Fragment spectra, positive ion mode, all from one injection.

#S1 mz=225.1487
71.049 [17.18] (C4H7O+); 83.049 [38.28] (C5H7O+); 93.070 [14.36] (C7H9+); 99.044 [100.00] (C5H7O2+); 107.086 [27.95] (C8H11+); 109.101 [30.18] (C8H13+); 119.049 [93.51] (C8H7O+); 121.101 [15.04] (C9H13+); 123.117 [15.38] (C9H15+); 125.096 [16.06] (C8H13O+); 149.096 [14.79] (C10H13O+); 163.075 [62.30] (C10H11O2+); 163.112 [15.43] (C11H15O+); 207.138 [16.88] (C13H19O2+)
Assignment: The ion is C13H21O3+. This scan alone may not settle the call. It comes off at 216 s.

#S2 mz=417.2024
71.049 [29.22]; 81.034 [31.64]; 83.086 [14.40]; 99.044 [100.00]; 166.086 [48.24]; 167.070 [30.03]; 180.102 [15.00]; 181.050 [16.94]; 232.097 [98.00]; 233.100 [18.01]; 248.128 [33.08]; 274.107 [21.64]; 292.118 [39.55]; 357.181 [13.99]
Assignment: Precursor loses C2H4O2 to 357.181. Ranked ion formulas (unconfirmed): C22H29N2O6+ (score 0.74, explains 96%). If right, neutral C22H28N2O6, [M+H]+. Under C22H29N2O6+: fragment formulas: 357.181 C20H25N2O4+, 292.118 C15H18NO5+, 274.107 C15H16NO4+, 248.128 C14H18NO3+, 232.097 C13H14NO3+, 181.050 C9H9O4+, 180.102 C10H14NO2+, 167.070 C9H11O3+, 166.086 C9H12NO2+, 99.044 C5H7O2+, 83.086 C6H11+, 81.034 C5H5O+, 71.049 C4H7O+. It comes off at 217 s.

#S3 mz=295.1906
81.070 [25.85] (C6H9+); 93.070 [25.10] (C7H9+); 95.086 [41.48] (C7H11+); 107.086 [25.20] (C8H11+); 119.086 [24.45] (C9H11+); 121.101 [35.57] (C9H13+); 125.060 [19.09] (C7H9O2+); 125.096 [19.60] (C8H13O+); 127.112 [20.95] (C8H15O+); 133.102 [23.73] (C10H13+); 135.117 [19.42] (C10H15+); 157.050 [100.00] (C7H9O4+); 209.118 [85.89] (C12H17O3+); 295.189 [24.16] (precursor)
Assignment: Ion C17H27O4+, likely [M+H]+ of C17H26O4; structure open. It comes off at 218 s.

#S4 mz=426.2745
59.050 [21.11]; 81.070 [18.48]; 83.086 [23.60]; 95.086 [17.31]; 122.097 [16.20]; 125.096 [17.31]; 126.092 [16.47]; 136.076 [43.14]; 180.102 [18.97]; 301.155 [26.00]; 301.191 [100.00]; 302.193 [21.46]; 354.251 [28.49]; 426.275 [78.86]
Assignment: Small ions: 136.076 C8H10NO+, 126.092 C7H12NO+, 125.096 C8H13O+, 122.097 C8H12N+, 95.086 C7H11+, 83.086 C6H11+, 81.070 C6H9+, 59.050 C3H7O+. Possible markers: 136.076 (tyrosine immonium). It comes off at 218 s.

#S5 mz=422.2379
83.086 [41.48] (C6H11+); 111.081 [26.54] (C7H11O+); 125.096 [19.82] (C8H13O+); 157.086 [26.32] (C8H13O3+); 175.097 [33.67] (C8H15O4+); 213.112 [100.00] (C11H17O4+); 217.107 [32.89] (C10H17O5+); 227.128 [38.35] (C12H19O4+); 231.123 [38.53] (C11H19O5+); 245.138 [28.54] (C12H21O5+); 335.237 [18.25]; 353.248 [63.82]; 371.258 [39.99]; 387.201 [53.17] (C19H31O8+)
Assignment: Ion formula probably C19H36NO9+. It comes off at 219 s.

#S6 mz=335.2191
81.070 [37.74] (C6H9+); 93.070 [31.59] (C7H9+); 95.086 [62.35] (C7H11+); 97.065 [23.90] (C6H9O+); 99.044 [20.97] (C5H7O2+); 107.086 [20.83] (C8H11+); 121.101 [27.27] (C9H13+); 141.091 [21.29] (C8H13O2+); 159.102 [26.17] (C8H15O3+); 176.071 [23.22]; 180.102 [21.08]; 210.113 [72.90]; 277.178 [24.91] (C15H26NaO3+); 335.219 [100.00] (precursor)
Assignment: The ion is C18H32NaO4+. This ion alone may not settle the call. It comes off at 219 s.

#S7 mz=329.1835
67.055 [4.70] (C5H7+); 81.070 [10.00] (C6H9+); 95.086 [5.76] (C7H11+); 100.076 [17.61] (C5H10NO+); 144.139 [5.65] (C8H18NO+); 156.175 [5.30] (C10H22N+); 158.154 [100.00] (C9H20NO+); 159.157 [4.77]; 184.134 [12.74] (C10H18NO2+); 202.144 [6.86] (C10H20NO3+); 209.118 [13.34] (C12H17O3+); 295.191 [10.09]; 295.227 [9.43]; 329.184 [18.49] (precursor)
Assignment: Ion formula probably C17H26N2NaO3+. This ion alone may not settle the call. It comes off at 220 s.

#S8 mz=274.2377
71.049 [14.16] (C4H7O+); 81.070 [17.52] (C6H9+); 95.086 [15.25] (C7H11+); 97.065 [12.28] (C6H9O+); 99.044 [100.00] (C5H7O2+); 105.070 [14.16] (C8H9+); 119.086 [11.42] (C9H11+); 125.096 [13.85] (C8H13O+); 133.102 [17.96] (C10H13+); 135.117 [34.50] (C10H15+); 143.107 [11.63] (C8H15O2+); 175.148 [35.57] (C13H19+); 193.159 [13.79] (C13H21O+); 221.154 [11.05]
Assignment: Ion formula probably C15H32NO3+. It comes off at 221 s.

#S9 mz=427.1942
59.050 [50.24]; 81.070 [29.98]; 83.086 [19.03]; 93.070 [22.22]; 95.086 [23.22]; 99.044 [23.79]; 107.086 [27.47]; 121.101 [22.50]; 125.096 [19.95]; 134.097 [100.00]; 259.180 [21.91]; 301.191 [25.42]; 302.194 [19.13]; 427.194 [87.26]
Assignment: Small ions: 134.097 C9H12N+, 125.096 C8H13O+, 121.101 C9H13+, 107.086 C8H11+, 99.044 C5H7O2+, 95.086 C7H11+, 93.070 C7H9+, 83.086 C6H11+, 81.070 C6H9+, 59.050 C3H7O+. It comes off at 222 s.

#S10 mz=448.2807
126.092 [7.48] (C7H12NO+); 133.065 [5.74] (C9H9O+); 138.092 [6.20] (C8H12NO+); 166.086 [6.80] (C9H12NO2+); 168.102 [17.59] (C9H14NO2+); 180.102 [100.00] (C10H14NO2+); 181.105 [10.41]; 245.165 [5.81] (C15H21N2O+); 287.175 [7.76] (C17H23N2O2+); 288.160 [4.51] (C17H22NO3+); 293.187 [4.86] (C16H25N2O3+); 305.186 [25.98] (C17H25N2O3+); 430.270 [13.16] (C24H36N3O4+); 430.331 [4.82]
Assignment: Ion formula probably C24H38N3O5+. It comes off at 223 s.

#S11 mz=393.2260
81.070 [25.24] (C6H9+); 95.086 [32.67] (C7H11+); 107.086 [36.38] (C8H11+); 109.065 [22.19] (C7H9O+); 109.101 [27.05] (C8H13+); 119.086 [26.17] (C9H11+); 121.102 [22.22] (C9H13+); 123.081 [29.03] (C8H11O+); 125.096 [45.19] (C8H13O+); 135.081 [21.59] (C9H11O+); 149.023 [52.73] (C8H5O3+); 150.027 [22.80]; 151.076 [32.25] (C9H11O2+); 393.225 [100.00] (precursor)
Assignment: Ion formula probably C20H34NaO6+. This scan alone may not settle the call. It comes off at 224 s.

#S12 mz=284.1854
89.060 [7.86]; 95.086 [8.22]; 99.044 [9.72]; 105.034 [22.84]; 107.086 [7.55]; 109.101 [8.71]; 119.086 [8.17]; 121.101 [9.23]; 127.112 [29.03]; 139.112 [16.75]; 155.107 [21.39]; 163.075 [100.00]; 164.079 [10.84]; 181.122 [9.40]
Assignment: Ion C15H26NO4+, likely [M+NH4]+ of C15H22O4; structure open. Some main peaks are unassigned, so the spectrum may be mixed. It comes off at 225 s.

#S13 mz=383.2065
81.070 [52.59] (C6H9+); 83.013 [42.58] (C4H3O2+); 93.070 [43.41] (C7H9+); 95.086 [57.28] (C7H11+); 107.086 [84.33] (C8H11+); 109.101 [36.30] (C8H13+); 119.086 [62.60] (C9H11+); 121.101 [49.68] (C9H13+); 133.101 [51.03] (C10H13+); 135.081 [100.00] (C9H11O+); 135.117 [38.82] (C10H15+); 161.096 [80.66] (C11H13O+); 173.133 [57.32] (C13H17+); 189.164 [42.55] (C14H21+)
Assignment: Ion formula probably C20H31O7+. This ion alone may not settle the call. It comes off at 225 s.

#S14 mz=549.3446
55.055 [3.71]; 83.086 [6.38] (C6H11+); 122.097 [4.87] (C8H12N+); 126.092 [7.87] (C7H12NO+); 136.112 [4.64] (C9H14N+); 166.086 [4.65] (C9H12NO2+); 180.102 [4.37] (C10H14NO2+); 299.175 [40.50] (C18H23N2O2+); 300.183 [100.00] (C18H24N2O2+•); 301.191 [70.21] (C18H25N2O2+); 424.260 [6.59] (C25H34N3O3+); 425.267 [7.57]; 426.275 [48.27] (C25H36N3O3+); 549.344 [11.44] (precursor)
Assignment: The ion is C32H45N4O4+. Class: Tetrapyrroles and derivatives. This scan alone may not settle the call. It comes off at 226 s.

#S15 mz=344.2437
89.060 [14.69]; 99.044 [42.02] (C5H7O2+); 127.112 [26.88] (C8H15O+); 137.096 [13.66] (C9H13O+); 149.096 [15.25] (C10H13O+); 155.107 [20.58] (C9H15O2+); 163.112 [14.61] (C11H15O+); 205.123 [64.36]; 223.133 [100.00]; 273.185 [15.93] (C18H25O2+); 291.196 [72.31] (C18H27O3+); 292.199 [14.50]; 309.206 [79.98] (C18H29O4+); 310.210 [16.14]
Assignment: Ion C18H34NO5+, likely [M+NH4]+ of C18H30O5; structure open. It comes off at 226 s.

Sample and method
Species: Homo sapiens
Acquired on: Q Exactive
Study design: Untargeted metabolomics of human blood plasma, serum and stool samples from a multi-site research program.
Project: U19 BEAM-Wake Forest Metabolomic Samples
